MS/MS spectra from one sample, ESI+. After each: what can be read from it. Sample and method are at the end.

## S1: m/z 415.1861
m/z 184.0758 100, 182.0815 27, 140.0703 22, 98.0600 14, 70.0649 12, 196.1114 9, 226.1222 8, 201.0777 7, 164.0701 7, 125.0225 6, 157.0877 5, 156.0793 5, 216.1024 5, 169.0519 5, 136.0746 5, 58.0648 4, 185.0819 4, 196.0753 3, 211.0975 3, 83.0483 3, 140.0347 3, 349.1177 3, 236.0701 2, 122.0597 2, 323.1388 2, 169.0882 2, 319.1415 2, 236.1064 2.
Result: Candidate ion formulas, none certain: C22H27N2O6+ (score 0.71, explains 87%). Top candidate: [M+H]+ of C22H26N2O6. Under C22H27N2O6+: main product ions: 226.1222 C15H16NO+, 216.1024 C13H14NO2+, 196.1114 C14H14N+, 184.0758 C12H10NO+, 182.0815 C9H12NO3+, 164.0701 C9H10NO2+, 140.0703 C7H10NO2+, 136.0746 C8H10NO+, 125.0225 C6H5O3+, 98.0600 C5H8NO+, 70.0649 C4H8N+, 58.0648 C3H8N+. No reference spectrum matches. Retention time: 9.2 min.

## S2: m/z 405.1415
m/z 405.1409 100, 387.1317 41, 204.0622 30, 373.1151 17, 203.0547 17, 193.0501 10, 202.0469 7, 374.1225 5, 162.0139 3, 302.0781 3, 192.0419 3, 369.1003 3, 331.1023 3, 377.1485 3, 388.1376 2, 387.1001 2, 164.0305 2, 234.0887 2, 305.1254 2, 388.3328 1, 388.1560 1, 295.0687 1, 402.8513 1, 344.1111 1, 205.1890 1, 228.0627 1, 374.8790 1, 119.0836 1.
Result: Likely formula C21H22N2O5 ([M+Na]+, ion C21H22N2NaO5+). Confidence 0.90. Retention time: 8.9 min.
Peak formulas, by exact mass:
  405.1409 = C21H22N2NaO5+ precursor
  387.1317 = C21H20N2NaO4+ (H2O lost)
  377.1485 = C20H22N2NaO4+ (CO lost)
  374.1225 = C20H19N2NaO4+•
  373.1151 = C20H18N2NaO4+ (CH4O lost)
  302.0781 = C17H13NNaO3+
  234.0887 = C14H13NNaO+
  204.0622 = C9H11NNaO3+
  203.0547 = C9H10NNaO3+•
  202.0469 = C9H9NNaO3+
  193.0501 = C10H9O4+
  192.0419 = C11H7NNaO+

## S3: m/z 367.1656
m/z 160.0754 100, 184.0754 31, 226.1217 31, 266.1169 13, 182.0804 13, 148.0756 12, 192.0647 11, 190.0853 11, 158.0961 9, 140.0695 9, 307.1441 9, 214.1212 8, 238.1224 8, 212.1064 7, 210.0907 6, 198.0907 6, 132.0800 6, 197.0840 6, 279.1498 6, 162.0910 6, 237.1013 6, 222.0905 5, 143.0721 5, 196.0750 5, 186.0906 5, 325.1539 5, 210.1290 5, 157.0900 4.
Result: Candidate ion formulas, none certain: C21H23N2O4+ (score 0.69, explains 92%). Top candidate: [M+H]+ of C21H22N2O4. Under C21H23N2O4+: fragment formulas: 325.1539 C19H21N2O3+, 307.1441 C19H19N2O2+, 279.1498 C18H19N2O+, 266.1169 C17H16NO2+, 238.1224 C16H16NO+, 237.1013 C15H13N2O+, 226.1217 C15H16NO+, 222.0905 C15H12NO+, 212.1064 C14H14NO+, 210.0907 C14H12NO+, 198.0907 C13H12NO+, 196.0750 C13H10NO+, 192.0647 C10H10NO3+, 190.0853 C11H12NO2+, 186.0906 C12H12NO+, 184.0754 C12H10NO+, 182.0804 C9H12NO3+, 162.0910 C10H12NO+, 160.0754 C10H10NO+, 158.0961 C11H12N+, 148.0756 C9H10NO+, 140.0695 C7H10NO2+, 132.0800 C9H10N+. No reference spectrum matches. Retention time: 9.1 min.

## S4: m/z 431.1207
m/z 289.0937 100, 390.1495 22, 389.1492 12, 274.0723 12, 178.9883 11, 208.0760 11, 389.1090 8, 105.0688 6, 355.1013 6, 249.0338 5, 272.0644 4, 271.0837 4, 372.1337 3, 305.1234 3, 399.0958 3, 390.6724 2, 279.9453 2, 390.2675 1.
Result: Candidate ion formulas, none certain: C18H24ClN2O8+ (score 0.08, explains 68%). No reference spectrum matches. Retention time: 9.4 min.

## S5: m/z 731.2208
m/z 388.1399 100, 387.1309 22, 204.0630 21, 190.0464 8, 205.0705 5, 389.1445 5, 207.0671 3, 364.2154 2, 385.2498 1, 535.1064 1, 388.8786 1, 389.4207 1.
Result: Candidate ion formulas, none certain: C39H36N2NaO11+ (score 0.21, explains 94%). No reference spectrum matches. Retention time: 9.1 min.

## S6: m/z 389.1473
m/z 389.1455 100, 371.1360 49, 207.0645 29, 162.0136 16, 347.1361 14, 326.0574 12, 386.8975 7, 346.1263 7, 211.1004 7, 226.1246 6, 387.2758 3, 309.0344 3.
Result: Ion formula probably C21H22N2NaO4+. This scan alone may not settle the call. Confidence 0.70. Retention time: 9.4 min.
Peak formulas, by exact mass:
  389.1455 = C21H22N2NaO4+ precursor
  371.1360 = C21H20N2NaO3+ (H2O lost)
  347.1361 = C19H20N2NaO3+ (C2H2O lost)
  207.0645 = C11H11O4+

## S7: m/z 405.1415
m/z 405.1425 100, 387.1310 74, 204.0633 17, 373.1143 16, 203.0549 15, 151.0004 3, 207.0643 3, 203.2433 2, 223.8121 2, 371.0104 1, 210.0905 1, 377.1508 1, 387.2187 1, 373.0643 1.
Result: Likely formula C21H22N2O5 ([M+Na]+, ion C21H22N2NaO5+). Confidence 0.74. Retention time: 8.9 min.
Peak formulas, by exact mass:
  405.1425 = C21H22N2NaO5+ precursor
  387.1310 = C21H20N2NaO4+ (H2O lost)
  373.1143 = C20H18N2NaO4+ (CH4O lost)
  207.0643 = C11H11O4+
  204.0633 = C9H11NNaO3+
  203.0549 = C9H10NNaO3+•
  151.0004 = C5H4NaO4+
Possible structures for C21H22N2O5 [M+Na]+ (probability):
  3-hydroxysperadine A, CC(O)=C1C(=O)C2C3C(Cc4cccc5c4C3(O)C(=O)N5C)C(C)(C)N2C1=O, p=10%
  not listed, p=90%

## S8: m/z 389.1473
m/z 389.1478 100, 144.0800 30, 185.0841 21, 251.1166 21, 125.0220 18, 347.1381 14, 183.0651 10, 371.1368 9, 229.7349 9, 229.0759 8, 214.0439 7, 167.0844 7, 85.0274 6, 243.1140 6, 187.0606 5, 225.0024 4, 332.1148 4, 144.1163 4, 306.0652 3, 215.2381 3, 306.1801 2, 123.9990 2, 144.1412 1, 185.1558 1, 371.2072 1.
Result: Ion formula probably C21H22N2NaO4+. This scan alone may not settle the call. Confidence 0.77. Retention time: 9.3 min.
Peak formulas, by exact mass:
  389.1478 = C21H22N2NaO4+ precursor
  371.1368 = C21H20N2NaO3+ (H2O lost)
  347.1381 = C21H19N2O3+ (H3NaO lost)
  251.1166 = C16H15N2O+
  229.0759 = C16H9N2+
  187.0606 = C9H10NNaO2+•
  185.0841 = C12H11NO+•
  183.0651 = C9H11O4+
  167.0844 = C13H11+
  144.0800 = C10H10N+
  85.0274 = C4H5O2+

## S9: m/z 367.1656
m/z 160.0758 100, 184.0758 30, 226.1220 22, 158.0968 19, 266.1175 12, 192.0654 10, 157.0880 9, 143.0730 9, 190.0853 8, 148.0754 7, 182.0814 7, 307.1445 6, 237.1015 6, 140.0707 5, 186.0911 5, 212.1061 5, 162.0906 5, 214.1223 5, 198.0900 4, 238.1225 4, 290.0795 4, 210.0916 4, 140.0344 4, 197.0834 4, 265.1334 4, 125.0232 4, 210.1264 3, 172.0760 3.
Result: Candidate ion formulas, none certain: C21H23N2O4+ (score 0.72, explains 97%). Top candidate: [M+H]+ of C21H22N2O4. Under C21H23N2O4+: fragments: 307.1445 C19H19N2O2+, 290.0795 C18H12NO3+, 266.1175 C17H16NO2+, 238.1225 C16H16NO+, 237.1015 C15H13N2O+, 226.1220 C15H16NO+, 214.1223 C14H16NO+, 212.1061 C14H14NO+, 210.0916 C14H12NO+, 192.0654 C10H10NO3+, 190.0853 C11H12NO2+, 186.0911 C12H12NO+, 184.0758 C12H10NO+, 182.0814 C9H12NO3+, 162.0906 C10H12NO+, 160.0758 C10H10NO+, 158.0968 C11H12N+, 148.0754 C9H10NO+, 140.0707 C7H10NO2+, 140.0344 C6H6NO3+. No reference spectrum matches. Retention time: 9.0 min.

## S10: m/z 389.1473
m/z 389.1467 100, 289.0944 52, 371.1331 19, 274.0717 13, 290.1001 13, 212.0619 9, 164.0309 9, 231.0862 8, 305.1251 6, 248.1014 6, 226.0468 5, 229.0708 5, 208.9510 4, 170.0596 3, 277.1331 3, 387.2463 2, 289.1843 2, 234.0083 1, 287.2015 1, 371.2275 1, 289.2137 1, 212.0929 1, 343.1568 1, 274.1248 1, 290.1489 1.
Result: Likely formula C21H22N2O4 ([M+Na]+, ion C21H22N2NaO4+). This ion alone may not settle the call. Confidence 0.85. Retention time: 9.0 min.
Peak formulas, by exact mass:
  389.1467 = C21H22N2NaO4+ precursor
  305.1251 = C17H18N2NaO2+ (C4H4O2 lost)
  289.0944 = C16H14N2NaO2+
  277.1331 = C18H17N2O+
  274.0717 = C15H11N2NaO2+•
  248.1014 = C12H17NaO4+•
  231.0862 = C11H14NNaO3+•
  226.0468 = C11H9NNaO3+
  170.0596 = C11H8NO+
  164.0309 = C6H7NNaO3+

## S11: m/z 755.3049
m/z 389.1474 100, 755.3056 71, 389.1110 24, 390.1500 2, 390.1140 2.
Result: Likely formula C21H22N2O4 ([2M+Na]+, ion C42H44N4NaO8+). This ion alone may not settle the call. Confidence 0.89. Retention time: 9.0 min.

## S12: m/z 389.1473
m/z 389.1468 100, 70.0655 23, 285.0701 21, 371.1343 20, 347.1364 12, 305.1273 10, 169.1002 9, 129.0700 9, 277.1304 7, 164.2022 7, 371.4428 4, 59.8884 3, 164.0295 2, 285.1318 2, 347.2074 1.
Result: Ion formula probably C21H22N2NaO4+. This scan alone may not settle the call. Confidence 0.70. Retention time: 9.4 min.
Peak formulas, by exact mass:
  389.1468 = C21H22N2NaO4+ precursor
  371.1343 = C21H20N2NaO3+ (H2O lost)
  347.1364 = C19H20N2NaO3+ (C2H2O lost)
  305.1273 = C19H17N2O2+ (C2H5NaO2 lost)
  277.1304 = C16H18N2NaO+
  169.1002 = C13H13+
  129.0700 = C10H9+
  70.0655 = C4H8N+

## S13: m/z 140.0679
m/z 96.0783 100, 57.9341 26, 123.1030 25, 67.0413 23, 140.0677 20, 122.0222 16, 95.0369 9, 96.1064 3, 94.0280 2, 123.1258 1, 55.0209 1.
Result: Likely formula C5H11NO2 ([M+Na]+, ion C5H11NNaO2+). This scan alone may not settle the call. Confidence 0.80. Retention time: 8.9 min.
Peak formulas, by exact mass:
  140.0677 = C5H11NNaO2+ precursor
  96.0783 = C4H11NNa+ (CO2 lost)

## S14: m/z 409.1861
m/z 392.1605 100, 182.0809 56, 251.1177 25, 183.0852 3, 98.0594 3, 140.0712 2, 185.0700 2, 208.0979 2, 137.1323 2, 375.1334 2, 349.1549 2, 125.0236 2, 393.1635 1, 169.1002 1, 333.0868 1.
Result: Ion formula probably C22H25N4O4+. Confidence 0.66. Retention time: 9.2 min.
Peak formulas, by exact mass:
  392.1605 = C22H22N3O4+ (NH3 lost)
  251.1177 = C16H15N2O+
  182.0809 = C9H12NO3+

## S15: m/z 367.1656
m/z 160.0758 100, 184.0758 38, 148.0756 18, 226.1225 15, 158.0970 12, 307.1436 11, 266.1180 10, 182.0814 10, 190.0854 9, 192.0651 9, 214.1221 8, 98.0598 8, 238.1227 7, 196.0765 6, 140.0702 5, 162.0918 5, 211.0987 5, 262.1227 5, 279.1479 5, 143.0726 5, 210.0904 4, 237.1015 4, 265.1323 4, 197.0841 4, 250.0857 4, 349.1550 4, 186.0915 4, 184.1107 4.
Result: Neutral losses: C2H4O2 to 307.1436. Candidate ion formulas, none certain: C21H23N2O4+ (score 0.89, explains 91%). Top candidate: [M+H]+ of C21H22N2O4. Under C21H23N2O4+: main product ions: 349.1550 C21H21N2O3+, 307.1436 C19H19N2O2+, 279.1479 C18H19N2O+, 266.1180 C17H16NO2+, 265.1323 C17H17N2O+, 262.1227 C18H16NO+, 250.0857 C16H12NO2+, 238.1227 C16H16NO+, 237.1015 C15H13N2O+, 226.1225 C15H16NO+, 214.1221 C14H16NO+, 210.0904 C14H12NO+, 192.0651 C10H10NO3+, 190.0854 C11H12NO2+, 186.0915 C12H12NO+, 184.0758 C12H10NO+, 182.0814 C9H12NO3+, 162.0918 C10H12NO+, 160.0758 C10H10NO+, 158.0970 C11H12N+, 148.0756 C9H10NO+, 140.0702 C7H10NO2+, 98.0598 C5H8NO+. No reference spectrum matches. Retention time: 9.1 min.

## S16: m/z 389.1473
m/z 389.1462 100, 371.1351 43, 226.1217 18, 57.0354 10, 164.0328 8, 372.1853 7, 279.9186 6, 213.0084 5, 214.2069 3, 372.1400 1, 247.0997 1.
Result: Ion formula probably C21H22N2NaO4+. This scan alone may not settle the call. Confidence 0.70. Retention time: 9.3 min.
Peak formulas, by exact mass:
  389.1462 = C21H22N2NaO4+ precursor
  371.1351 = C21H20N2NaO3+ (H2O lost)
  226.1217 = C15H16NO+

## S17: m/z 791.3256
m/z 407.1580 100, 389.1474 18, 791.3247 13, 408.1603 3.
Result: Ion formula probably C42H48N4NaO10+. Confidence 0.66. Retention time: 9.3 min.

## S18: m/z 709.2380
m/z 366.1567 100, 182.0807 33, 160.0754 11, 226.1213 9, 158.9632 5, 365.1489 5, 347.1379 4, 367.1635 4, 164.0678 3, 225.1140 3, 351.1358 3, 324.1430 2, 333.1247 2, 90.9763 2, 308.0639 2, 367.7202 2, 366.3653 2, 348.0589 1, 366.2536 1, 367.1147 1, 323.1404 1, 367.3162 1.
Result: Candidate ion formulas, none certain: C39H37N2O11+ (score 0.20, explains 87%). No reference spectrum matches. Retention time: 9.1 min.

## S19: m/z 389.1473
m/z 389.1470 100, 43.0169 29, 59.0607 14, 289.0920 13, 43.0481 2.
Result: Ion formula probably C21H22N2NaO4+. This scan alone may not settle the call. Confidence 0.76. Retention time: 9.2 min.
Peak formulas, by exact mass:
  389.1470 = C21H22N2NaO4+ precursor
  59.0607 = C2H7N2+
  43.0169 = C2H3O+

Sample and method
Organism: Aspergillus section Flavi
Mass spectrometer: Agilent Quadrupole Time-of-Flight LC/MS
Study design: Twenty-eight Aspergillus section Flavi species, one representative strain each, were grown on CYA agar and extracted to compare their secondary metabolite profiles. LC-MS/MS with molecular networking and in-house dereplication was used to map chemodiversity against taxonomy.
Extract: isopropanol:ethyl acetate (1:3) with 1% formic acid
Material: agar culture plugs
Time: 7 days
Medium: Czapek yeast agar (CYA)
Study: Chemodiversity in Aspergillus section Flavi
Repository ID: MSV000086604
